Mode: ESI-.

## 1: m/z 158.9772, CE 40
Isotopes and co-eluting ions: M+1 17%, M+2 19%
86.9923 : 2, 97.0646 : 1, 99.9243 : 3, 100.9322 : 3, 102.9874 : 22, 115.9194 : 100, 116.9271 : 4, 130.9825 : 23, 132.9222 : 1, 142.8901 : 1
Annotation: Likely inorganic or metal-containing ion. Observed at 57 s.

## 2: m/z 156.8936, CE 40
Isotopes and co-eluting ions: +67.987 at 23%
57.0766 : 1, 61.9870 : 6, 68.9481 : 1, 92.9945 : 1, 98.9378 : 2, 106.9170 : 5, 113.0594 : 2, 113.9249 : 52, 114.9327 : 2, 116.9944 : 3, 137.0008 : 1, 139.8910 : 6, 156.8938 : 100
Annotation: Likely inorganic or metal-containing ion. Observed at 68 s.

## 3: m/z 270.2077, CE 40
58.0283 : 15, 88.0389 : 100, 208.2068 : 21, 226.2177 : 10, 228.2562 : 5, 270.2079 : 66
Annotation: Ion C15H28NO3-, likely [M-H]- of C15H29NO3; structure open. Observed at 59 s.

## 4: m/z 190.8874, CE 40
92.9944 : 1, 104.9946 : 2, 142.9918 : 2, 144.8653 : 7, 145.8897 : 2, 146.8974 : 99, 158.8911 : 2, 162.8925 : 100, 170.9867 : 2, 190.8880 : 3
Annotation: Likely inorganic or metal-containing ion. Observed at 68 s.

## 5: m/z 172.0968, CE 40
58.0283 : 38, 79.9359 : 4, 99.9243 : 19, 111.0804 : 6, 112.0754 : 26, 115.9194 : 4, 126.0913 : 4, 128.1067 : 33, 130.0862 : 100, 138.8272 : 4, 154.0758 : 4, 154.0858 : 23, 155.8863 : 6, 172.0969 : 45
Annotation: Tentative composition C8H14NO3-. Observed at 63 s.

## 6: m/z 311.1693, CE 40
79.9561 : 1, 133.0648 : 2, 149.0961 : 100 <C10H13O->, 183.0114 : 35 <C8H7O3S->, 184.0193 : 2, 197.0270 : 3, 202.9922 : 1, 216.0089 : 2, 249.2250 : 1, 250.9945 : 1, 267.2335 : 1, 271.0016 : 1, 311.1690 : 65 <C17H27O3S- precursor>
Annotation: Ion C17H27O3S-, likely [M-H]- of C17H28O3S; structure open. Likely class: Benzene and substituted derivatives. This scan alone may not settle the call. Observed at 66 s.
Structure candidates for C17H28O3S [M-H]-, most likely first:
4-undecan-3-ylbenzenesulfonic acid, CCCCCCCCC(CC)c1ccc(S(=O)(=O)O)cc1 (0.12)
4-undecan-6-ylbenzenesulfonic acid, CCCCCC(CCCCC)c1ccc(S(=O)(=O)O)cc1 (0.10)
C11-LAS, CCCCCCC(CCCC)c1ccc(S(=O)(=O)O)cc1 (0.06)
4-undecan-2-ylbenzenesulfonic acid, CCCCCCCCCC(C)c1ccc(S(=O)(=O)O)cc1 (0.06)
none of these (0.66)

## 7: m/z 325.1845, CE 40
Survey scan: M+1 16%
61.9868 : 1, 79.9556 : 1, 115.0321 : 1, 119.0489 : 1, 170.0039 : 1, 174.9545 : 1, 183.0114 : 45 <C8H7O3S->, 184.0191 : 2, 190.9923 : 1, 197.0270 : 8 <C9H9O3S->, 198.0363 : 1, 216.0094 : 2, 225.0599 : 1, 230.0255 : 1, 239.0752 : 1, 256.9840 : 1, 264.9886 : 2, 304.3796 : 1, 319.0470 : 1, 325.1847 : 100 <C18H29O3S- precursor>
Annotation: [M-H]- of C18H30O3S; a weak lead is 4-dodecan-6-ylbenzenesulfonic acid, CCCCCCC(CCCCC)c1ccc(S(=O)(=O)O)cc1 or something close to it. Likely class: Benzene and substituted derivatives. Observed at 65 s.
Structure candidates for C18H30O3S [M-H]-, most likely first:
4-dodecan-3-ylbenzenesulfonic acid, CCCCCCCCCC(CC)c1ccc(S(=O)(=O)O)cc1 (0.30)
4-dodecan-2-ylbenzenesulfonic acid, CCCCCCCCCCC(C)c1ccc(S(=O)(=O)O)cc1 (0.09)
4-dodecan-6-ylbenzenesulfonic acid, CCCCCCC(CCCCC)c1ccc(S(=O)(=O)O)cc1 (0.03)
4-(4,6,8-trimethylnonan-3-yl)benzenesulfonic acid, CCC(c1ccc(S(=O)(=O)O)cc1)C(C)CC(C)CC(C)C (0.03)
none of these (0.55)

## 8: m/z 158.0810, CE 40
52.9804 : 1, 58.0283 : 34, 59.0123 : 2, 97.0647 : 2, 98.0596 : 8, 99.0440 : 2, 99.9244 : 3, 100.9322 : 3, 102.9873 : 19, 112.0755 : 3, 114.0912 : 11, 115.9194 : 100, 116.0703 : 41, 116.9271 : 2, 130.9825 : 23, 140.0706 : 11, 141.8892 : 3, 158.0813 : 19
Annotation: Losses from the precursor: H2O to 140.0706, C2H2O to 116.0703, CO2 to 114.0912. Observed at 62 s.

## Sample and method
Organism or sample type: Mus musculus
Mass spectrometer: Thermo Q Exactive Plus Orbitrap
Genotype: Fgf21 floxed control (wild type)
Material: heart
Method: negative ion mode, reversed phase C18
Time: 8 weeks post-surgery
Treatment: sham surgery (control)
This injection: surgery: Sham
Data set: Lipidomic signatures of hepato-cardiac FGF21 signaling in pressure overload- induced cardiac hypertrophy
